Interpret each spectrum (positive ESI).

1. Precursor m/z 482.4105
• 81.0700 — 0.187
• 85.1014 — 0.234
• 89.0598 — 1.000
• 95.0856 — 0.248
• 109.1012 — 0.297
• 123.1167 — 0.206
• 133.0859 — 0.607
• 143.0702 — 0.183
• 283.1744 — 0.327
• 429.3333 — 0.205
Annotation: By mass alone: 123.1167 C9H15+, 109.1012 C8H13+, 95.0856 C7H11+, 89.0598 C4H9O2+, 85.1014 C6H13+. Observed at 339 s.

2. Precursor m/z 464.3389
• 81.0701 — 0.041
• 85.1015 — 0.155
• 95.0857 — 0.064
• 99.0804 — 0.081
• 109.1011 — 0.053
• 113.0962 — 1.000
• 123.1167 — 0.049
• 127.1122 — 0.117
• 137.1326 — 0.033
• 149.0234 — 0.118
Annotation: Best ion formula, uncertain: C27H46NO5+. Observed at 343 s.

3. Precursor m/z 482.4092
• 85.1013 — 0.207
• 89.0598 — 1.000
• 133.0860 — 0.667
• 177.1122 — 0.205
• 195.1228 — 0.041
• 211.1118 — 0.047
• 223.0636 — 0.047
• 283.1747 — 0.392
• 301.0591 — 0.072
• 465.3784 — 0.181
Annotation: By mass alone: 89.0598 C4H9O2+, 85.1013 C6H13+. Observed at 333 s.

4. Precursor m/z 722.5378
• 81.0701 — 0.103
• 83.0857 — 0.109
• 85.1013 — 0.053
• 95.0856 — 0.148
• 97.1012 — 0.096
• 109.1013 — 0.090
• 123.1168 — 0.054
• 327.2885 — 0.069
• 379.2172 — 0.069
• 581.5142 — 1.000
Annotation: Best ion formula, uncertain: C38H77NO9P+. Observed at 344 s.

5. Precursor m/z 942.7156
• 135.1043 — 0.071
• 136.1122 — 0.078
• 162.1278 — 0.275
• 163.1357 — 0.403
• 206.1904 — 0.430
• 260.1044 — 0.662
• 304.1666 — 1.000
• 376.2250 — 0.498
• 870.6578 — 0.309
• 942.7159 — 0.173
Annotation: By mass alone: 162.1278 C11H16N+, 136.1122 C9H14N+. Observed at 335 s.

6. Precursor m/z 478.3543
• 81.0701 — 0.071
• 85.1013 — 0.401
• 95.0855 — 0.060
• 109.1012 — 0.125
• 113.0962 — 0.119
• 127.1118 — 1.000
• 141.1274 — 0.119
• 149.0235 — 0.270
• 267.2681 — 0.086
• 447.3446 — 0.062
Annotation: Best ion formula, uncertain: C28H48NO5+. This scan alone may not settle the call. Observed at 344 s.

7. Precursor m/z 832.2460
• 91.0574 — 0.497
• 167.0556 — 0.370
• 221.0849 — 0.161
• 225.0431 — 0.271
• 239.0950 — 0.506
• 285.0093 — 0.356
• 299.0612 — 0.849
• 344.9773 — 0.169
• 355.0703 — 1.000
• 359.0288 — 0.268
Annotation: Likely siloxane background ion. Observed at 346 s.

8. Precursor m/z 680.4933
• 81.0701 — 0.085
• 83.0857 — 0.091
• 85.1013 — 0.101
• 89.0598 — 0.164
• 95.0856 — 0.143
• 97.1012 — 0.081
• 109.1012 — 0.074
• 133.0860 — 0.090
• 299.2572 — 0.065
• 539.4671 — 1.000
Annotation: By mass alone: 95.0856 C7H11+, 89.0598 C4H9O2+, 85.1013 C6H13+, 83.0857 C6H11+, 81.0701 C6H9+. Ranked ion formulas (unconfirmed): C35H70NO11+ (score 0.42, explains 97%). Observed at 318 s.

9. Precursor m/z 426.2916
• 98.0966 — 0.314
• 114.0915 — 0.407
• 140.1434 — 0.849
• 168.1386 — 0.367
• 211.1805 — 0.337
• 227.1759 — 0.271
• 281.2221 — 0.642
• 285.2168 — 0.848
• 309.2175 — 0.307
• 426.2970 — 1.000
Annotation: By mass alone: 168.1386 C10H18NO+, 140.1434 C9H18N+, 114.0915 C6H12NO+, 98.0966 C6H12N+. Observed at 297 s.

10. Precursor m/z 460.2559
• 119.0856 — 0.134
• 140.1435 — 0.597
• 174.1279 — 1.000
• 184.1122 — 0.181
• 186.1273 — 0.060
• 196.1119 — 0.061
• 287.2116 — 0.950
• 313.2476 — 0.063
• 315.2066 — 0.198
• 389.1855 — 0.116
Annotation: By mass alone: 174.1279 C12H16N+, 140.1435 C9H18N+, 119.0856 C9H11+. Observed at 311 s.

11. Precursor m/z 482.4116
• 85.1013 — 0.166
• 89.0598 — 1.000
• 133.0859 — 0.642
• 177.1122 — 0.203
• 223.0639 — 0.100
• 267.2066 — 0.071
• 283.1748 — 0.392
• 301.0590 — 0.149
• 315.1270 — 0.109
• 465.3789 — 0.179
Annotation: By mass alone: 89.0598 C4H9O2+, 85.1013 C6H13+. Observed at 333 s.

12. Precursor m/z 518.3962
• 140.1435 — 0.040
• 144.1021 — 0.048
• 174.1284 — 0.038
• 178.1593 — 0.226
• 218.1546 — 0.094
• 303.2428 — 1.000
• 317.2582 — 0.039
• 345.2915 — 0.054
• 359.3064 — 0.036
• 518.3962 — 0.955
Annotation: Ranked ion formulas (unconfirmed): C30H52N3O4+ (score 0.46, explains 96%). Observed at 295 s.

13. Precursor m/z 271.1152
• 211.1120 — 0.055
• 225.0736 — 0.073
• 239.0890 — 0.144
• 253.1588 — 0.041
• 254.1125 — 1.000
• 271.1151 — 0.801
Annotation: Losses from the precursor: CH4O to 239.0890. Ranked ion formulas (unconfirmed): C17H19OS+ (score 0.89, explains 87%). Observed at 300 s.

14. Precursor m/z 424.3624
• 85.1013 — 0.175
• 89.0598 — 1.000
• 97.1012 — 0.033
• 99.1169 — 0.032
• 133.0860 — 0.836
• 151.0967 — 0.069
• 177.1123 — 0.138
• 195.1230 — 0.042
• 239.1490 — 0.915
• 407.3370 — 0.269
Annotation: Losses from the precursor: NH3 to 407.3370. [M+NH4]+ of C22H46O6; probably Laureth-5, CCCCCCCCCCCCOCCOCCOCCOCCOCCO or a near isomer. Class: Organooxygen compounds. Observed at 323 s.
Candidates for C22H46O6 [M+NH4]+, with the chance of each: 0.81 Laureth-5, CCCCCCCCCCCCOCCOCCOCCOCCOCCO; 0.19 not listed

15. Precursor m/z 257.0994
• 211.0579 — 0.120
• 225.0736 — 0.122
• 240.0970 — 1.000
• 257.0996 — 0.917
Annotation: Losses from the precursor: CH4O to 225.0736, C2H6O to 211.0579. Ion C16H17OS+, likely [M+H]+ of C16H16OS; structure open. Observed at 292 s.
Candidates for C16H16OS [M+H]+, with the chance of each: 0.04 3-ethyl-8-methyl-6H-benzo[c]thiochromene 5-oxide, CCc1ccc2c(c1)S(=O)Cc1cc(C)ccc1-2; 0.03 2,9,9-trimethylthioxanthene 10-oxide, Cc1ccc2c(c1)C(C)(C)c1ccccc1S2=O; 0.03 CCc1ccc2c(c1)S(=O)c1cc(CC)ccc1-2 (in silico); 0.90 not listed

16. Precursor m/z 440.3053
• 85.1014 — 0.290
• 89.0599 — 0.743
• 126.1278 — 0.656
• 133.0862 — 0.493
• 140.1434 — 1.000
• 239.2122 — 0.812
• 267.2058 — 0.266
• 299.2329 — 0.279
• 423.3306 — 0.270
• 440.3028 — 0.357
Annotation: By mass alone: 140.1434 C9H18N+, 133.0862 C6H13O3+, 126.1278 C8H16N+, 89.0599 C4H9O2+, 85.1014 C6H13+. Observed at 308 s.

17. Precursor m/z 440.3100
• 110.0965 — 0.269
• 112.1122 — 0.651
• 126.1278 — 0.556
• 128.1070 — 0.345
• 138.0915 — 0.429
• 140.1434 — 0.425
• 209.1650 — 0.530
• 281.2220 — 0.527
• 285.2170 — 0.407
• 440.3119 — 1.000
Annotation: By mass alone: 140.1434 C9H18N+, 138.0915 C8H12NO+, 126.1278 C8H16N+, 112.1122 C7H14N+, 110.0965 C7H12N+. Observed at 304 s.

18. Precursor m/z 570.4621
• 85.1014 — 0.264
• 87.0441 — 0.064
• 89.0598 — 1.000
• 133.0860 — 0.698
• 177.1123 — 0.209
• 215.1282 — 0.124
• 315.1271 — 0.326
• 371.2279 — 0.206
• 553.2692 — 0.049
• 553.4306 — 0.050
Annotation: By mass alone: 89.0598 C4H9O2+, 87.0441 C4H7O2+, 85.1014 C6H13+. Observed at 335 s.

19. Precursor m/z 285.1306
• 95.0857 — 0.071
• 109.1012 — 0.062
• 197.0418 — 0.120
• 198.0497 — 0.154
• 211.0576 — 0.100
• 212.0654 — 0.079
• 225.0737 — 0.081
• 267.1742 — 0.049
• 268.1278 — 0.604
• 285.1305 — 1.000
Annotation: Best ion formula, uncertain: C18H21OS+. Observed at 319 s.

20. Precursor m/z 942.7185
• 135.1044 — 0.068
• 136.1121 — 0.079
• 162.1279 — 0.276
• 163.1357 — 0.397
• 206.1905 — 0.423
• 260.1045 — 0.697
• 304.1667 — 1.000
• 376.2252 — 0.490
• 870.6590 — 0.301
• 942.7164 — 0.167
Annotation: By mass alone: 162.1279 C11H16N+, 136.1121 C9H14N+. Observed at 335 s.

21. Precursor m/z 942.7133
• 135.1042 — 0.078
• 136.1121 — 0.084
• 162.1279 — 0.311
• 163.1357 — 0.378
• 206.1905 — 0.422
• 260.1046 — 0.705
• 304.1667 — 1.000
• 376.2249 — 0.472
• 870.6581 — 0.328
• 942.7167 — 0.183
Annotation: By mass alone: 162.1279 C11H16N+, 136.1121 C9H14N+. Observed at 343 s.

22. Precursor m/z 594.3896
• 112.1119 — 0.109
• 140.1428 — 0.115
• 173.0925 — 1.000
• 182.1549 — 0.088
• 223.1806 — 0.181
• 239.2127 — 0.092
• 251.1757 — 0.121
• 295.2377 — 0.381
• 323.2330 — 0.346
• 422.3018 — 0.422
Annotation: By mass alone: 140.1428 C9H18N+, 112.1119 C7H14N+. Observed at 288 s.

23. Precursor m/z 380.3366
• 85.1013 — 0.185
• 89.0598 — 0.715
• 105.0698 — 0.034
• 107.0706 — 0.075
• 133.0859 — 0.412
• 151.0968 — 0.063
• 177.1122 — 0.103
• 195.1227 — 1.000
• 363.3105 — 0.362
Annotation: Losses from the precursor: NH3 to 363.3105. [M+NH4]+ of C20H42O5; probably 3,6,9,12-Tetraoxatetracosan-1-ol, CCCCCCCCCCCCOCCOCCOCCOCCO or a near isomer. Observed at 323 s.
Candidates for C20H42O5 [M+NH4]+, with the chance of each: 0.83 3,6,9,12-Tetraoxatetracosan-1-ol, CCCCCCCCCCCCOCCOCCOCCOCCO; 0.06 2-[2-[2-[2-(3-methylundecoxy)ethoxy]ethoxy]ethoxy]ethanol, CCCCCCCCC(C)CCOCCOCCOCCOCCO; 0.11 not listed

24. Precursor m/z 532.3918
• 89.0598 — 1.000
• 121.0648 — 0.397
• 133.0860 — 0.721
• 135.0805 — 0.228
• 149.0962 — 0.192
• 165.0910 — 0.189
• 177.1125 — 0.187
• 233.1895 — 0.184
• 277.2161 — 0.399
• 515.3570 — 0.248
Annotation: By mass alone: 149.0962 C10H13O+, 135.0805 C9H11O+, 89.0598 C4H9O2+. Observed at 321 s.

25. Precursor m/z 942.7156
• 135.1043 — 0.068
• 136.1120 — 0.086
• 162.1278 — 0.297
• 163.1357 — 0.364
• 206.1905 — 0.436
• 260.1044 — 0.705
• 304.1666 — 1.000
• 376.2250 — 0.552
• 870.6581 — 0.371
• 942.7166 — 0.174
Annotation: By mass alone: 162.1278 C11H16N+, 136.1120 C9H14N+. Observed at 341 s.

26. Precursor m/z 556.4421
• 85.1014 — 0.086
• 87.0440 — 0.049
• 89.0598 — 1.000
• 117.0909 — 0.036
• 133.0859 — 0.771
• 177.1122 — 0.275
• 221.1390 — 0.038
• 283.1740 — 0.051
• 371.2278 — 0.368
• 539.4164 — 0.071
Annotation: [M+NH4]+ of C28H58O9; probably Octaethylene glycol monododecyl ether, CCCCCCCCCCCCOCCOCCOCCOCCOCCOCCOCCOCCO or a near isomer. Class: Organooxygen compounds. Observed at 320 s.
Candidates for C28H58O9 [M+NH4]+, with the chance of each: 0.74 Octaethylene glycol monododecyl ether, CCCCCCCCCCCCOCCOCCOCCOCCOCCOCCOCCOCCO; 0.26 not listed

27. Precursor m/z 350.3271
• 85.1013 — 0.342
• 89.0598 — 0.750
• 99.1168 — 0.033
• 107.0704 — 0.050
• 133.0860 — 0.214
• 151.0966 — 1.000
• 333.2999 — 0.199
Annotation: Losses from the precursor: NH3 to 333.2999. [M+NH4]+ of C19H40O4; a weak lead is 2-[2-(2-tridecoxyethoxy)ethoxy]ethanol, CCCCCCCCCCCCCOCCOCCOCCO or something close to it. Observed at 332 s.
Candidates for C19H40O4 [M+NH4]+, with the chance of each: 0.57 2-[2-(2-tridecoxyethoxy)ethoxy]ethanol, CCCCCCCCCCCCCOCCOCCOCCO; 0.43 not listed

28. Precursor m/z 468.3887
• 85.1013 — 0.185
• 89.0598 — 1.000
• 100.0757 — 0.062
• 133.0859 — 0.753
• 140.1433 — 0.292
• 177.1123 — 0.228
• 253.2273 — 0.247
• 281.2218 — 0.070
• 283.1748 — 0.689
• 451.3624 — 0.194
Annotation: Losses from the precursor: NH3 to 451.3624. Best ion formula, uncertain: C24H54NO7+. Observed at 322 s.

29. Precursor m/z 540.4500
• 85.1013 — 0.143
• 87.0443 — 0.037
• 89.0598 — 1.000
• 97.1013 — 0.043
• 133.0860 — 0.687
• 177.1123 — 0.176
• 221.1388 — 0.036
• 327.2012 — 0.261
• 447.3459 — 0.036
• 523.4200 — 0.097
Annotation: [M+NH4]+ of C28H58O8; a weak lead is CCCCCCCCCCCCCCOCCOCCOCCOCCOCCOCCOCCO or something close to it. Observed at 342 s.
Candidates for C28H58O8 [M+NH4]+, with the chance of each: 0.52 CCCCCCCCCCCCCCOCCOCCOCCOCCOCCOCCOCCO; 0.48 not listed

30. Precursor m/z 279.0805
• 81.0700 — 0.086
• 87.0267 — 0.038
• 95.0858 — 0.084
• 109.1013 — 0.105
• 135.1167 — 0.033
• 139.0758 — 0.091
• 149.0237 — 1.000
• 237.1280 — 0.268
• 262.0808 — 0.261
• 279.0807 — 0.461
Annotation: Best ion formula, uncertain: C16H16NaOS+. This ion alone may not settle the call. Some main peaks are unassigned, so the spectrum may be mixed. Observed at 289 s.

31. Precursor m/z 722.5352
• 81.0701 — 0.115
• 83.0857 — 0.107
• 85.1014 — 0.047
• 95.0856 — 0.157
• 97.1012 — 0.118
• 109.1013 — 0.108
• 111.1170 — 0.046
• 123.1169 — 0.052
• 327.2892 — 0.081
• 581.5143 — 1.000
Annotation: Losses from the precursor: C2H8NO4P to 581.5143. Best ion formula, uncertain: C38H77NO9P+. Observed at 334 s.

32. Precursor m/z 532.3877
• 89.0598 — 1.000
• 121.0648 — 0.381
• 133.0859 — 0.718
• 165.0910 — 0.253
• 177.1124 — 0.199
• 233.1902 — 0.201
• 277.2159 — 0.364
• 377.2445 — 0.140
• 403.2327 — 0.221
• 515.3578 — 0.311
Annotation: [M+NH4]+ of C28H50O8, probably CC(C)(C)CC(C)(C)c1ccc(OCCOCCOCCOCCOCCOCCOCCO)cc1. Observed at 320 s.
Candidates for C28H50O8 [M+NH4]+, with the chance of each: 0.76 CC(C)(C)CC(C)(C)c1ccc(OCCOCCOCCOCCOCCOCCOCCO)cc1; 0.24 not listed

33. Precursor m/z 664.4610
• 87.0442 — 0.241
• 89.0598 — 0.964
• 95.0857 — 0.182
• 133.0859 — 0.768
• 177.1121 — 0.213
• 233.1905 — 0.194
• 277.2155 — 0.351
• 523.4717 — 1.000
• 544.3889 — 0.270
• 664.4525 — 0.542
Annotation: Ion C34H66NO11+, likely [M+NH4]+ of C34H62O11; structure open. This scan alone may not settle the call. Observed at 318 s.
Candidates for C34H62O11 [M+NH4]+, with the chance of each: 0.39 Oxtoxynol-10, CC(C)(C)CC(C)(C)c1ccc(OCCOCCOCCOCCOCCOCCOCCOCCOCCOCCO)cc1; 0.08 CCCCCCCCc1ccc(OCCOCCOCCOCCOCCOCCOCCOCCOCCOCCO)cc1; 0.53 not listed

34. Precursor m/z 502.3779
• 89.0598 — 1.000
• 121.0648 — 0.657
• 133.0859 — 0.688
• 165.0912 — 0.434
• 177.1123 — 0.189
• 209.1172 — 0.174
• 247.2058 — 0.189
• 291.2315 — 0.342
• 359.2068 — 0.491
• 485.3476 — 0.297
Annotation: [M+NH4]+ of C27H48O7; a weak lead is CCCCCCCCCc1ccc(OCCOCCOCCOCCOCCOCCO)cc1 or something close to it. Observed at 327 s.
Candidates for C27H48O7 [M+NH4]+, with the chance of each: 0.21 CCCCCCC(C)(C)c1ccc(OCCOCCOCCOCCOCCOCCO)cc1; 0.14 CCCCCCCCCc1ccc(OCCOCCOCCOCCOCCOCCO)cc1; 0.65 not listed

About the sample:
Sample origin: Amycolatopsis
Mass spectrometer: Q-Exactive
Study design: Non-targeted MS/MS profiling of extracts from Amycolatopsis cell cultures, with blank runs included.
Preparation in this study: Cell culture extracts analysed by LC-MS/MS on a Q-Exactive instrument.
Sample metadata: material: cell culture extract; method: Q-Exactive LC-MS/MS
Data set: Amycolatopsis Extracts
